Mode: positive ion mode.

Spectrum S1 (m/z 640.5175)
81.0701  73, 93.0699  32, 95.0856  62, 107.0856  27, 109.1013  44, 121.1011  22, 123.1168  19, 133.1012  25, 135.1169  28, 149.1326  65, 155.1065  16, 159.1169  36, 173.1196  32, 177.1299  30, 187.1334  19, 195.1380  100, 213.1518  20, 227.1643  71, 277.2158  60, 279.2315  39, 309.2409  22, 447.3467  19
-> Best ion formula, uncertain: C37H70NO7+. This ion alone may not settle the call. Confidence 0.72. It comes off at 350 s.
Peak formulas, by exact mass: 81.0701 C6H9+; 93.0699 C7H9+; 95.0856 C7H11+; 107.0856 C8H11+; 109.1013 C8H13+; 121.1011 C9H13+; 123.1168 C9H15+; 133.1012 C10H13+; 135.1169 C10H15+; 149.1326 C11H17+; 155.1065 C9H15O2+; 159.1169 C12H15+; 173.1196 C12H15N+•; 187.1334 C10H19O3+; 195.1380 C12H19O2+; 213.1518 C15H19N+•; 227.1643 C13H23O3+; 277.2158 C18H29O2+; 279.2315 C18H31O2+; 309.2409 C19H33O3+

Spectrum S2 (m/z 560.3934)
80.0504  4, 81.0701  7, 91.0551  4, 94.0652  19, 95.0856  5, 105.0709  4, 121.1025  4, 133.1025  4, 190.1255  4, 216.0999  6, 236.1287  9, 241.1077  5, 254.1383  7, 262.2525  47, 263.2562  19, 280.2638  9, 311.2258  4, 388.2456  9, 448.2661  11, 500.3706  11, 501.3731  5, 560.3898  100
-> C31H55NNaO6+; most likely C31H55NO6 as [M+Na]+. No structure assigned. A better scan would help confirm this. Confidence 0.77. It comes off at 357 s.
Peak formulas, by exact mass: 80.0504 C5H6N+; 81.0701 C6H9+; 91.0551 C7H7+; 94.0652 C6H8N+; 95.0856 C7H11+; 105.0709 C8H9+; 216.0999 C11H15NNaO2+; 236.1287 C13H18NO3+; 241.1077 C12H17O5+; 254.1383 C13H20NO4+; 262.2525 C18H32N+; 280.2638 C18H34NO+; 388.2456 C21H35NNaO4+; 448.2661 C23H39NNaO6+; 500.3706 C29H51NNaO4+; 560.3898 C31H55NNaO6+ precursor

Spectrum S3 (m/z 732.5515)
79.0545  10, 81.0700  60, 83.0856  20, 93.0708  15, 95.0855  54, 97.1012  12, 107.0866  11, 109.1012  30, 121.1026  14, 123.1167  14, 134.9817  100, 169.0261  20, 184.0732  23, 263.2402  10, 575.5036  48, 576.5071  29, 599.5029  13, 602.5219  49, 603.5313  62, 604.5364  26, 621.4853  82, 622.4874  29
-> Best ion formula, uncertain: C40H79NO8P+. Confidence 0.76. It comes off at 359 s.
Peak formulas, by exact mass: 79.0545 C6H7+; 81.0700 C6H9+; 83.0856 C6H11+; 93.0708 C7H9+; 95.0855 C7H11+; 97.1012 C7H13+; 107.0866 C8H11+; 109.1012 C8H13+; 123.1167 C9H15+; 169.0261 C4H10O5P+; 184.0732 C5H15NO4P+; 575.5036 C37H67O4+; 599.5029 C39H67O4+; 603.5313 C39H71O4+; 621.4853 C34H70O7P+

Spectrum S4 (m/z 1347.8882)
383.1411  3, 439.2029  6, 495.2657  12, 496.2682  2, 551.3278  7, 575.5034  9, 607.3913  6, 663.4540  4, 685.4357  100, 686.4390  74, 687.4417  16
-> Best ion formula, uncertain: C84H126NaO8P2+. This ion alone may not settle the call. Much of the strong signal is not assigned to this ion. It comes off at 353 s.

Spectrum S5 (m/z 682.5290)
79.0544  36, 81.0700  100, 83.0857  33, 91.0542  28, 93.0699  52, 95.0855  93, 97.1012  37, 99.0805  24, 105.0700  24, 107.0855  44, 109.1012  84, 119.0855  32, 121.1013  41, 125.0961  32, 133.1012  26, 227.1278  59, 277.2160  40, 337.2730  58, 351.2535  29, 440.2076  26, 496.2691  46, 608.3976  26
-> Tentative formulas, best first: C39H72NO8+ (87% of fragment height). Small ions: 133.1012 C10H13+, 121.1013 C9H13+, 119.0855 C9H11+, 109.1012 C8H13+, 107.0855 C8H11+, 105.0700 C8H9+, 97.1012 C7H13+, 95.0855 C7H11+, 93.0699 C7H9+, 91.0542 C7H7+, 83.0857 C6H11+, 81.0700 C6H9+, 79.0544 C6H7+. It comes off at 362 s.

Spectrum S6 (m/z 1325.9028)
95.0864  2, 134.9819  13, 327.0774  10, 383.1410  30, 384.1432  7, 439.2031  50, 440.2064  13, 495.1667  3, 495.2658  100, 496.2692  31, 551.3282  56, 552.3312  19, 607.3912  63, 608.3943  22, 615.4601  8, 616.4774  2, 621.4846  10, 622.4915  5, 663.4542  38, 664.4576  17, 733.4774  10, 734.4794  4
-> Best ion formula, uncertain: C84H127O8P2+. This ion alone may not settle the call. Much of the strong signal is not assigned to this ion. It comes off at 355 s.

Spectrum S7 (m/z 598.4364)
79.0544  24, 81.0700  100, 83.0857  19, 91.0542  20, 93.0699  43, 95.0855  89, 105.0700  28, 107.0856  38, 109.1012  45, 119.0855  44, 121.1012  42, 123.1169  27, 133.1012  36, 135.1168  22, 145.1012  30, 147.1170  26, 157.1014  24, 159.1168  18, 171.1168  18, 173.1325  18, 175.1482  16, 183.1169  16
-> Small ions: 173.1325 C13H17+, 171.1168 C13H15+, 159.1168 C12H15+, 157.1014 C12H13+, 147.1170 C11H15+, 145.1012 C11H13+, 135.1168 C10H15+, 133.1012 C10H13+, 123.1169 C9H15+, 121.1012 C9H13+, 119.0855 C9H11+, 109.1012 C8H13+, 107.0856 C8H11+, 105.0700 C8H9+, 95.0855 C7H11+, 93.0699 C7H9+, 91.0542 C7H7+, 83.0857 C6H11+, 81.0700 C6H9+, 79.0544 C6H7+. It comes off at 357 s.

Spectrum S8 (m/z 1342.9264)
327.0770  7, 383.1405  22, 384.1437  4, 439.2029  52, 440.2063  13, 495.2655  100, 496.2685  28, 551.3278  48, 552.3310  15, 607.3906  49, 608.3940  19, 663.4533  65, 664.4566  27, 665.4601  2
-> Best ion formula, uncertain: C84H130NO8P2+. This ion alone may not settle the call. Much of the strong signal is not assigned to this ion. It comes off at 354 s.

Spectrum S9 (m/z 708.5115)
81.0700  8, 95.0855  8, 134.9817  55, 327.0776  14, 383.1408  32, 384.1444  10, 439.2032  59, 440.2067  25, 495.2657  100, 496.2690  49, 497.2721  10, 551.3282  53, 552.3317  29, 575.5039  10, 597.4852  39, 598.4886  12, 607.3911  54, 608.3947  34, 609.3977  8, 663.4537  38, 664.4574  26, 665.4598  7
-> Precursor loses C2H7N to 663.4537. Small ions: 95.0855 C7H11+, 81.0700 C6H9+. It comes off at 350 s.

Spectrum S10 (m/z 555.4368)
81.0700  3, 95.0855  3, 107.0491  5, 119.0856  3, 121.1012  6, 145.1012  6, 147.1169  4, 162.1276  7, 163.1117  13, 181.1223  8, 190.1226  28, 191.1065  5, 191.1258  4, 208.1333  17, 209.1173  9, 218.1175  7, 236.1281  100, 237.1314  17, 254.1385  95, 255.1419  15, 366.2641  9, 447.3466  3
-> Best ion formula, uncertain: C31H59N2O6+. Confidence 0.57. It comes off at 356 s.
Peak formulas, by exact mass: 107.0491 C7H7O+; 121.1012 C9H13+; 145.1012 C11H13+; 162.1276 C11H16N+; 163.1117 C11H15O+; 181.1223 C11H17O2+; 190.1226 C12H16NO+; 191.1065 C12H15O2+; 208.1333 C12H18NO2+; 209.1173 C12H17O3+; 218.1175 C13H16NO2+; 236.1281 C13H18NO3+; 254.1385 C13H20NO4+; 366.2641 C21H36NO4+

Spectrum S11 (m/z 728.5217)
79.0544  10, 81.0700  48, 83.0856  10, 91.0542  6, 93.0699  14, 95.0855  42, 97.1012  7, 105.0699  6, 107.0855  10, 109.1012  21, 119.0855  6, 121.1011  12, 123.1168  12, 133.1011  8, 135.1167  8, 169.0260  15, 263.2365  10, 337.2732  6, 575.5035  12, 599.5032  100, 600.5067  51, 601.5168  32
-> [M+NH4]+ of C40H71O8P; probably CCCCCC=CCC=CCCCCCCCC(=O)OCC(COP(=O)(O)OC)OC(=O)CCCCCCCC=CCC=CCCCCC or a near isomer. Confidence 0.72. It comes off at 362 s.
Peak formulas, by exact mass: 79.0544 C6H7+; 81.0700 C6H9+; 83.0856 C6H11+; 91.0542 C7H7+; 93.0699 C7H9+; 95.0855 C7H11+; 97.1012 C7H13+; 105.0699 C8H9+; 107.0855 C8H11+; 109.1012 C8H13+; 119.0855 C9H11+; 121.1011 C9H13+; 123.1168 C9H15+; 133.1011 C10H13+; 135.1167 C10H15+; 169.0260 C4H10O5P+; 263.2365 C18H31O+; 337.2732 C21H37O3+; 575.5035 C37H67O4+; 599.5032 C39H67O4+; 601.5168 C39H69O4+
Possible structures for C40H71O8P [M+NH4]+ (probability): 0.72 CCCCCC=CCC=CCCCCCCCC(=O)OCC(COP(=O)(O)OC)OC(=O)CCCCCCCC=CCC=CCCCCC; 0.03 CCC=CCC=CCC=CCCCCCCCCCC(=O)OC(COC(=O)CCCCCCCC=CCCCCCC)COP(=O)(O)OC; 0.25 none of these

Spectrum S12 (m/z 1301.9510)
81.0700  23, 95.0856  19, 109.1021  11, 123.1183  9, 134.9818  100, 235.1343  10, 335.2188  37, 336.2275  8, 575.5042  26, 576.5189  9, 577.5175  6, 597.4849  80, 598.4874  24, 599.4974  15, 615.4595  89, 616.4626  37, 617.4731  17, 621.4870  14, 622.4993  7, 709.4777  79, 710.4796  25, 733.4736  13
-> Small ions: 109.1021 C8H13+, 95.0856 C7H11+, 81.0700 C6H9+. It comes off at 362 s.

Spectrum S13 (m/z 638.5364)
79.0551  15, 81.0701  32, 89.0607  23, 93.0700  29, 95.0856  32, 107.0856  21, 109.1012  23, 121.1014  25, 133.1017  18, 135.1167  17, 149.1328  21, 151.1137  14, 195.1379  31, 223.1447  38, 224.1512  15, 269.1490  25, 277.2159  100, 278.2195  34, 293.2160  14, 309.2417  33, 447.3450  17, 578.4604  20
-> Best ion formula, uncertain: C38H72NO6+. Confidence 0.55. It comes off at 362 s.
Peak formulas, by exact mass: 79.0551 C6H7+; 81.0701 C6H9+; 93.0700 C7H9+; 95.0856 C7H11+; 107.0856 C8H11+; 109.1012 C8H13+; 121.1014 C9H13+; 133.1017 C10H13+; 135.1167 C10H15+; 149.1328 C11H17+; 195.1379 C12H19O2+; 277.2159 C18H29O2+; 309.2417 C19H33O3+

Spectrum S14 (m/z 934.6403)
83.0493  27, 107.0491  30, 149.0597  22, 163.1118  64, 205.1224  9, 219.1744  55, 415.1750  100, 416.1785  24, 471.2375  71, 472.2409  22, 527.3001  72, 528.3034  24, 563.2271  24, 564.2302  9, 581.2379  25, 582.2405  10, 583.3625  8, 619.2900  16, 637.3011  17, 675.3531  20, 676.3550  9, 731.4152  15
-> Likely CC(C)(C)c1cc(CCC(=O)OCC(CO)(COC(=O)CCc2cc(C(C)(C)C)c(O)c(C(C)(C)C)c2)COC(=O)CCc2cc(C(C)(C)C)c(O)c(C(C)(C)C)c2)cc(C(C)(C)C)c1O (C56H84O10, [M+NH4]+). Confidence 0.75. It comes off at 361 s.
Peak formulas, by exact mass: 83.0493 C5H7O+; 107.0491 C7H7O+ hydroxybenzyl; 149.0597 C9H9O2+; 163.1118 C11H15O+; 205.1224 C13H17O2+; 219.1744 C15H23O+ (*Cc1cc(C(C)(C)C)c(O)c(C(C)(C)C)c1); 415.1750 C23H27O7+; 471.2375 C27H35O7+; 527.3001 C31H43O7+; 581.2379 C32H37O10+; 583.3625 C35H51O7+; 637.3011 C36H45O10+
Possible structures for C56H84O10 [M+NH4]+ (probability): 0.75 CC(C)(C)c1cc(CCC(=O)OCC(CO)(COC(=O)CCc2cc(C(C)(C)C)c(O)c(C(C)(C)C)c2)COC(=O)CCc2cc(C(C)(C)C)c(O)c(C(C)(C)C)c2)cc(C(C)(C)C)c1O; 0.25 none of these

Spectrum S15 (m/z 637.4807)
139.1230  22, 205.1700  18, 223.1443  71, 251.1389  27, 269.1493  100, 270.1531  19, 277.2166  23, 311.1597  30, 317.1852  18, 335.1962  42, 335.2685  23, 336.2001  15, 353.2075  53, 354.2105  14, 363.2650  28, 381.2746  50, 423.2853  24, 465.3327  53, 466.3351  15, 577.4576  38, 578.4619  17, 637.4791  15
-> Tentative formulas, best first: C36H65N2O7+ (97% of fragment height). Precursor loses C2H4O2 to 577.4576. Small ions: 139.1230 C8H15N2+. It comes off at 358 s.

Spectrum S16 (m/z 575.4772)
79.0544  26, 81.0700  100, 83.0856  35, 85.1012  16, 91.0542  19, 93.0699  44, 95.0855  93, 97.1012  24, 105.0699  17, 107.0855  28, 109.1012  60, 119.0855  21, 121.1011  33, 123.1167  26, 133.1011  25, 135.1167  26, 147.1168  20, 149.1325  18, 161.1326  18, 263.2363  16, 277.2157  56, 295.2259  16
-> Tentative formulas, best first: C35H63N2O4+ (100% of fragment height); C38H64NaO2+ (100% of fragment height). If C35H63N2O4+: main product ions: 295.2259 C18H31O3+, 277.2157 C18H29O2+, 263.2363 C18H31O+, 161.1326 C12H17+, 149.1325 C11H17+, 147.1168 C11H15+, 135.1167 C10H15+, 133.1011 C10H13+, 123.1167 C9H15+, 121.1011 C9H13+, 119.0855 C9H11+, 109.1012 C8H13+, 107.0855 C8H11+, 105.0699 C8H9+, 97.1012 C7H13+, 95.0855 C7H11+, 93.0699 C7H9+, 91.0542 C7H7+, 85.1012 C6H13+, 83.0856 C6H11+, 81.0700 C6H9+, 79.0544 C6H7+. It comes off at 355 s.

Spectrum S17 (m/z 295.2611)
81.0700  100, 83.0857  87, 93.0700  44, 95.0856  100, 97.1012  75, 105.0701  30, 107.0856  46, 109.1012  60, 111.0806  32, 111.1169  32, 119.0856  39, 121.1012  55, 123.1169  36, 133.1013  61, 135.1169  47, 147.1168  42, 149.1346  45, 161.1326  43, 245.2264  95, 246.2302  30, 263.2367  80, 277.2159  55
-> C19H35O2+; most likely C19H34O2 as [M+H]+. No structure assigned. Confidence 0.83. It comes off at 357 s.
Peak formulas, by exact mass: 81.0700 C6H9+; 83.0857 C6H11+; 93.0700 C7H9+; 95.0856 C7H11+; 97.1012 C7H13+; 105.0701 C8H9+; 107.0856 C8H11+; 109.1012 C8H13+; 111.0806 C7H11O+; 111.1169 C8H15+; 119.0856 C9H11+; 121.1012 C9H13+; 123.1169 C9H15+; 133.1013 C10H13+; 135.1169 C10H15+; 147.1168 C11H15+; 161.1326 C12H17+; 245.2264 C18H29+; 263.2367 C18H31O+

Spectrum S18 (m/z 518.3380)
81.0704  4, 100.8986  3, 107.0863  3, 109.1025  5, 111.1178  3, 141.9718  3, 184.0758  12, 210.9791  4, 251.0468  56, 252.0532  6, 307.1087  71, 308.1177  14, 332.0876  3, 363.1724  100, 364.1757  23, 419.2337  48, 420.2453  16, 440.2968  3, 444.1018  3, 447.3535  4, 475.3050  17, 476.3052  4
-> Best ion formula, uncertain: C30H49NO4P+. Confidence 0.70. It comes off at 351 s.
Peak formulas, by exact mass: 184.0758 C12H10NO+; 251.0468 C12H12O4P+; 307.1087 C16H20O4P+; 308.1177 C16H21O4P+•; 363.1724 C20H28O4P+; 419.2337 C24H36O4P+
Possible structures for C30H45O4P [M+NH4]+ (probability): 0.18 C=COP(=O)(Oc1ccc(C(C)(C)C)cc1C(C)(C)C)Oc1ccc(C(C)(C)C)cc1C(C)(C)C (in silico); 0.82 none of these

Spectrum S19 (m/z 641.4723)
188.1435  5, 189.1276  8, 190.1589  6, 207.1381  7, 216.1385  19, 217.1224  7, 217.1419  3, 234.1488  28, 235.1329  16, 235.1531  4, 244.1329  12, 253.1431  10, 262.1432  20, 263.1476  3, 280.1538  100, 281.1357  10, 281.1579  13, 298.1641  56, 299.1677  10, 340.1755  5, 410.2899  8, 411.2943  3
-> Best ion formula, uncertain: C35H65N2O8+. Confidence 0.67. It comes off at 354 s.
Peak formulas, by exact mass: 188.1435 C13H18N+; 189.1276 C13H17O+; 190.1589 C13H20N+; 207.1381 C13H19O2+; 216.1385 C14H18NO+; 217.1224 C14H17O2+; 234.1488 C14H20NO2+; 235.1329 C14H19O3+; 244.1329 C15H18NO2+; 253.1431 C14H21O4+; 262.1432 C15H20NO3+; 280.1538 C15H22NO4+; 281.1357 C10H21N2O7+; 298.1641 C15H24NO5+; 340.1755 C17H26NO6+; 410.2899 C23H40NO5+

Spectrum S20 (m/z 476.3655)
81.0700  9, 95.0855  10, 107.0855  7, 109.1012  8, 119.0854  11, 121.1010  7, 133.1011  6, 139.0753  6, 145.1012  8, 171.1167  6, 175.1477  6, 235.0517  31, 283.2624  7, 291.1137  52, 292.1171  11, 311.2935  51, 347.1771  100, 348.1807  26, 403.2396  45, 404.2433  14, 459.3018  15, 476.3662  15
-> Small ions: 171.1167 C13H15+, 145.1012 C11H13+, 133.1011 C10H13+, 121.1010 C9H13+, 119.0854 C9H11+, 109.1012 C8H13+, 107.0855 C8H11+, 95.0855 C7H11+, 81.0700 C6H9+. It comes off at 361 s.

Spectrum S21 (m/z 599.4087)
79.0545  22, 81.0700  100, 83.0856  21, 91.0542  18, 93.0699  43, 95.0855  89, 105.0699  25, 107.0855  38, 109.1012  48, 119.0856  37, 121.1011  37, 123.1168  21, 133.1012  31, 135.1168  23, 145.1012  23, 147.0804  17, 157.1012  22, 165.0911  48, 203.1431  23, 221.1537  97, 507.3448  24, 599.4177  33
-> Best ion formula, uncertain: C40H55O4+. Confidence 0.72. It comes off at 354 s.
Peak formulas, by exact mass: 79.0545 C6H7+; 81.0700 C6H9+; 83.0856 C6H11+; 91.0542 C7H7+; 93.0699 C7H9+; 95.0855 C7H11+; 105.0699 C8H9+; 107.0855 C8H11+; 109.1012 C8H13+; 119.0856 C9H11+; 121.1011 C9H13+; 123.1168 C9H15+; 133.1012 C10H13+; 135.1168 C10H15+; 145.1012 C11H13+; 147.0804 C10H11O+; 157.1012 C12H13+; 165.0911 C10H13O2+; 203.1431 C14H19O+; 221.1537 C14H21O2+; 507.3448 C33H47O4+

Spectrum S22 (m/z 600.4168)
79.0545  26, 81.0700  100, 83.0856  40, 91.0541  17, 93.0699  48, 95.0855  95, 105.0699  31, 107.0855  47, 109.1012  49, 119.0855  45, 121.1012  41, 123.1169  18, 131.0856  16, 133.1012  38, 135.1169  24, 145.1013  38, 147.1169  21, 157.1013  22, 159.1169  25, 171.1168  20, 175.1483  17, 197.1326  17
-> Best ion formula, uncertain: C40H55O4+. The selected precursor is its M+1 isotope peak. Confidence 0.79. It comes off at 360 s.

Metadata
Organism: Zea mays with Bacillus subtilis
Mass spectrometer: Q-Exactive
Preparation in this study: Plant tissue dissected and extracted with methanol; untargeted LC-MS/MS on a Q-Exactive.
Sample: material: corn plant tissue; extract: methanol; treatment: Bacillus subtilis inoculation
Title: Corn-Bacillus Interaction V
MassIVE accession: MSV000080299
